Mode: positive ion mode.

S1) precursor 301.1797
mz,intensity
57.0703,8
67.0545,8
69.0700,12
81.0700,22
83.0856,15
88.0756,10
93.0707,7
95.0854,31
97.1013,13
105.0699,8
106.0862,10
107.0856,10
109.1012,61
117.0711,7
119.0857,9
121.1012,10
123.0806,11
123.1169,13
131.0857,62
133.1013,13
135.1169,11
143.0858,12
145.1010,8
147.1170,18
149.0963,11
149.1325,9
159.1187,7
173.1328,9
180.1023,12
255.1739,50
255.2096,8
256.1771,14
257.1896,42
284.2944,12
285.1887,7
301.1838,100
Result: Precursor loses CO2 to 257.1896, CH2O2 to 255.1739. Small ions: 173.1328 C13H17+, 149.1325 C11H17+, 147.1170 C11H15+, 145.1010 C11H13+, 143.0858 C11H11+, 135.1169 C10H15+, 133.1013 C10H13+, 131.0857 C10H11+, 123.1169 C9H15+, 121.1012 C9H13+, 119.0857 C9H11+, 109.1012 C8H13+, 107.0856 C8H11+, 106.0862 C4H12NO2+, 105.0699 C8H9+, 97.1013 C7H13+, 95.0854 C7H11+, 93.0707 C7H9+, 88.0756 C4H10NO+, 83.0856 C6H11+, 81.0700 C6H9+, 69.0700 C5H9+, 67.0545 C5H7+, 57.0703 C4H9+. No confident formula. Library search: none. It comes off at 4.8 min.

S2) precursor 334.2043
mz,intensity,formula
55.0547,14,C4H7+
57.0703,29,C4H9+
67.0549,5,C5H7+
69.0701,100,C5H9+
70.0739,5,
71.0859,14,C5H11+
81.0700,15,C6H9+
83.0856,40,C6H11+
85.1019,7,C6H13+
93.0709,9,C7H9+
95.0856,24,C7H11+
97.1012,34,C7H13+
99.0810,4,C6H11O+
105.0708,6,C8H9+
107.0854,14,C8H11+
109.1014,18,C8H13+
111.0816,6,C7H11O+
111.1169,42,C8H15+
121.1009,10,C9H13+
123.1183,9,
125.1328,23,C9H17+
126.0220,28,C2H8NO3S+
133.1030,6,
135.1172,15,C10H15+
147.1185,5,
149.1339,5,
151.1125,4,C10H15O+
159.1171,4,C12H15+
165.0933,8,
191.1819,7,
201.1657,5,
209.1900,68,C14H25O+
210.1939,11,
253.1989,5,
271.2099,12,
315.1998,5,
Result: Ion C16H32NO4S+, likely [M+H]+ of C16H31NO4S; structure open. It comes off at 4.9 min.

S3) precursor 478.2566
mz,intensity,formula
81.0706,6,C6H9+
90.0557,6,C3H8NO2+
95.0864,8,C7H11+
107.0854,9,C8H11+
109.1023,6,C8H13+
119.0856,56,C9H11+
120.0820,58,
120.0901,24,
121.0855,6,
121.1027,6,
126.0220,17,
131.0857,32,C10H11+
133.1013,20,C10H13+
135.0806,13,C9H11O+
135.1180,5,C10H15+
136.0853,5,
145.1030,6,
147.1185,6,
149.0958,11,C10H13O+
157.1027,5,
159.1187,6,
165.0934,6,
166.0862,57,C9H12NO2+
239.1834,6,
285.1558,4,
285.1842,100,C19H25O2+
286.1872,22,
432.2613,6,
Result: Ion C29H36NO5+, likely [M+H]+ of C29H35NO5; structure open. This scan alone may not settle the call. It comes off at 4.9 min.

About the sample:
Organism or sample type: Mus musculus
Instrument: Q-Exactive
Preparation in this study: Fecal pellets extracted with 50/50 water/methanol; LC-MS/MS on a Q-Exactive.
Medium: high-fat diet
Dose: 4 weeks
Setting: In chamber
Latitude and longitude as deposited: 32.84 N, 117.26 W
Genotype: LDLR knockout
Extract: 50/50 water/methanol
Cage: 9
Time: collection 2
Material: feces
Treatment: intermittent hypoxia (IHH)
Data set: Mouse Fecal Metabolites
